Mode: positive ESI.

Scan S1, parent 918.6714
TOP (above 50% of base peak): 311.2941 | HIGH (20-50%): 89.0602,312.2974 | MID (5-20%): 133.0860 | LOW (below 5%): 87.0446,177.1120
[M+NH4]+ of C46H92O16; probably CCCCCCCCCCCCCCCCCC(=O)OCCOCCOCCOCCOCCOCCOCCOCCOCCOCCOCCOCCOCCOCCO or a near isomer. Likely class: Fatty Acyls. Confidence 0.70. RT 360 s.
Peak formulas, by exact mass: 89.0602 C4H9O2+; 133.0860 C6H13O3+; 177.1120 C8H17O4+; 311.2941 C20H39O2+
Chance of each structure for C46H92O16 [M+NH4]+: 70% CCCCCCCCCCCCCCCCCC(=O)OCCOCCOCCOCCOCCOCCOCCOCCOCCOCCOCCOCCOCCOCCO; 30% other

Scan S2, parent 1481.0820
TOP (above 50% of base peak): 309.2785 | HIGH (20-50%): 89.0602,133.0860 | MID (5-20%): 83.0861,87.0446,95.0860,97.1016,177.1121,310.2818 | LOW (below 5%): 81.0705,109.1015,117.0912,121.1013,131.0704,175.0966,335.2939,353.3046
Small ions: 133.0860 C6H13O3+, 97.1016 C7H13+, 95.0860 C7H11+, 89.0602 C4H9O2+, 87.0446 C4H7O2+, 83.0861 C6H11+. Possible markers: 133.0860 (polyethylene glycol unit), 89.0602 (polyethylene glycol unit). No confident formula. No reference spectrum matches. RT 415 s.

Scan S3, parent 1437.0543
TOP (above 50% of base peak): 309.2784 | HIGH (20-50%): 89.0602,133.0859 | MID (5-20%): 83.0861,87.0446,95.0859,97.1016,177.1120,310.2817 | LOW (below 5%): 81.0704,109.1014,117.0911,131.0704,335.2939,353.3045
Small ions: 133.0859 C6H13O3+, 97.1016 C7H13+, 95.0859 C7H11+, 89.0602 C4H9O2+, 87.0446 C4H7O2+, 83.0861 C6H11+. Possible markers: 133.0859 (polyethylene glycol unit), 89.0602 (polyethylene glycol unit). No confident formula. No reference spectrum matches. RT 415 s.

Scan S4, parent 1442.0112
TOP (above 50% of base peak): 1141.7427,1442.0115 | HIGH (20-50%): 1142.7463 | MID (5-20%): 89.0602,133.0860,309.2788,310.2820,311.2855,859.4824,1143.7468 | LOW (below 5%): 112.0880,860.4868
Small ions: 133.0860 C6H13O3+, 89.0602 C4H9O2+. No confident formula. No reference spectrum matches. RT 415 s.

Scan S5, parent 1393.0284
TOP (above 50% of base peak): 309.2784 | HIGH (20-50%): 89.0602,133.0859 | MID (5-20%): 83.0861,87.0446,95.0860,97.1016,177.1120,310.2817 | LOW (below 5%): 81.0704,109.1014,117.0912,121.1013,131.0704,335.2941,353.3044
Small ions: 133.0859 C6H13O3+, 97.1016 C7H13+, 95.0860 C7H11+, 89.0602 C4H9O2+, 87.0446 C4H7O2+, 83.0861 C6H11+. Possible markers: 133.0859 (polyethylene glycol unit), 89.0602 (polyethylene glycol unit). No confident formula. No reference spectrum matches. RT 416 s.

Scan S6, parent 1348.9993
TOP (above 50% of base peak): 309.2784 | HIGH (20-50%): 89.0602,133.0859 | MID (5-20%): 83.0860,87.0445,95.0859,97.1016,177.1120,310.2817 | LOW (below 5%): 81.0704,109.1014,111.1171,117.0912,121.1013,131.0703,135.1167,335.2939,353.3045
Small ions: 133.0859 C6H13O3+, 97.1016 C7H13+, 95.0859 C7H11+, 89.0602 C4H9O2+, 87.0445 C4H7O2+, 83.0860 C6H11+. Possible markers: 133.0859 (polyethylene glycol unit), 89.0602 (polyethylene glycol unit). No confident formula. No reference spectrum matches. RT 417 s.

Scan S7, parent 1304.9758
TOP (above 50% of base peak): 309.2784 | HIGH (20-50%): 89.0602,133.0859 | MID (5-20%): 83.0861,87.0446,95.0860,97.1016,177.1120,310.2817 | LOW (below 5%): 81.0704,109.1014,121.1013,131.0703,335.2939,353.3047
Small ions: 133.0859 C6H13O3+, 97.1016 C7H13+, 95.0860 C7H11+, 89.0602 C4H9O2+, 87.0446 C4H7O2+, 83.0861 C6H11+. Possible markers: 133.0859 (polyethylene glycol unit), 89.0602 (polyethylene glycol unit). No confident formula. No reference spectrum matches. RT 418 s.

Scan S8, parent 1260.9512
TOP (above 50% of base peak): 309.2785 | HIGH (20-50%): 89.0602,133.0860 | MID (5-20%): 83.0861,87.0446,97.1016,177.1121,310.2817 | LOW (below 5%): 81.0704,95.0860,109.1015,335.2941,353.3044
Small ions: 133.0860 C6H13O3+, 97.1016 C7H13+, 89.0602 C4H9O2+, 87.0446 C4H7O2+, 83.0861 C6H11+. Possible markers: 133.0860 (polyethylene glycol unit), 89.0602 (polyethylene glycol unit). No confident formula. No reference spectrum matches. RT 419 s.

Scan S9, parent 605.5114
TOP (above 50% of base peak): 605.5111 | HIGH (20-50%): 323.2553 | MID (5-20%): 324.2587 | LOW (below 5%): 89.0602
C36H70NaO5+; most likely C36H70O5 as [M+Na]+. No structure assigned. This ion alone may not settle the call. Confidence 0.82. RT 430 s.
Peak formulas, by exact mass: 323.2553 C18H36NaO3+; 605.5111 precursor

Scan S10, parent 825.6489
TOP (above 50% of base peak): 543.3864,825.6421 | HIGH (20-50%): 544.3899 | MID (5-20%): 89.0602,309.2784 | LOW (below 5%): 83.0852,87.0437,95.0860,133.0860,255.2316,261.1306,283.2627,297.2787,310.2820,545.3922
Small ions: 133.0860 C6H13O3+, 89.0602 C4H9O2+. No confident formula. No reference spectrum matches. RT 436 s.

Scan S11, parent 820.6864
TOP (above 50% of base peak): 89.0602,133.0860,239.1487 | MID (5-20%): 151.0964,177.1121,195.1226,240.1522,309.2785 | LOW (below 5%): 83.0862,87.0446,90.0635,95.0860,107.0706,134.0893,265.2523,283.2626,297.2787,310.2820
Small ions: 133.0860 C6H13O3+, 89.0602 C4H9O2+. Possible markers: 133.0860 (polyethylene glycol unit), 89.0602 (polyethylene glycol unit). No confident formula. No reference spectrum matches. RT 436 s.

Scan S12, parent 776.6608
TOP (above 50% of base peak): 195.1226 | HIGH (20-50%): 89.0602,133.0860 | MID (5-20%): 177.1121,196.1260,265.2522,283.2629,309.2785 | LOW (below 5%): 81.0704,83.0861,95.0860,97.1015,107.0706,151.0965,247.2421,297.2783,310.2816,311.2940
Small ions: 133.0860 C6H13O3+, 89.0602 C4H9O2+. Possible markers: 133.0860 (polyethylene glycol unit), 89.0602 (polyethylene glycol unit). No confident formula. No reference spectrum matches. RT 437 s.

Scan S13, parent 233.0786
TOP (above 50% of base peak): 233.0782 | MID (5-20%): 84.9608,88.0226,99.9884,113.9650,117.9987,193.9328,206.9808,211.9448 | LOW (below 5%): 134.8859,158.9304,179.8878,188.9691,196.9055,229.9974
The ion is C11H14NaO4+. This ion alone may not settle the call. RT 540 s.

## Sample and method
Listed for the study as a whole: Homo sapiens, environmental samples
Acquired on: Orbitrap (Q-Exactive)
Preparation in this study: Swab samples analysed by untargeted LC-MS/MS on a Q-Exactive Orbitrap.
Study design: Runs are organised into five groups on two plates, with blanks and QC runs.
Run details: material: swab
